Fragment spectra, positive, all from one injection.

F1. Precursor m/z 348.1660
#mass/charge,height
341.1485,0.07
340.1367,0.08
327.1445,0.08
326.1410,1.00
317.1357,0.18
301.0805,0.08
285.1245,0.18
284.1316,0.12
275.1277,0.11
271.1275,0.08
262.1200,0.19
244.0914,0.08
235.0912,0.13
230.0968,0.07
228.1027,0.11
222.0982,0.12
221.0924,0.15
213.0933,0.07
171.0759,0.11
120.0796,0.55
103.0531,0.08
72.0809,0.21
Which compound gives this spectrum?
Low-mass fragments fit 171.0759 C7H11N2O3+, 120.0796 C8H10N+, 103.0531 C8H7+, 72.0809 C4H10N+. Commonly read as 120.0796 (phenylalanine immonium), though other structures fit. Eluted at 285 s.

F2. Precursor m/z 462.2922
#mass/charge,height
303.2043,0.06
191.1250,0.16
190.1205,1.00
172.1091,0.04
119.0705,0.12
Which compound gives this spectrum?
Low-mass fragments fit 119.0705 C5H11O3+. Eluted at 290 s.

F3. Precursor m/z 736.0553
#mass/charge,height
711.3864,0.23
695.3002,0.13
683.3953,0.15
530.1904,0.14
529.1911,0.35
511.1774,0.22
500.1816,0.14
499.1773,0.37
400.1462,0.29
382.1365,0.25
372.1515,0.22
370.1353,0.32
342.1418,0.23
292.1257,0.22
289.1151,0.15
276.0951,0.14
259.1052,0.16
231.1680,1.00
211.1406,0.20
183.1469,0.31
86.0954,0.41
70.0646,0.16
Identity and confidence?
Low-mass fragments fit 86.0954 C5H12N+, 70.0646 C4H8N+. Commonly read as 86.0954 (leucine or isoleucine immonium), 70.0646 (proline immonium), though other structures fit. Eluted at 291 s.

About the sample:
Source given for the study: food metagenome
Instrument: maXis
Material: food and beverage
Method: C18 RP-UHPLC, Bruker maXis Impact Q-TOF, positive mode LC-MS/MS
Extract: ethanol
Data set: Global Foodomics dataset 3500
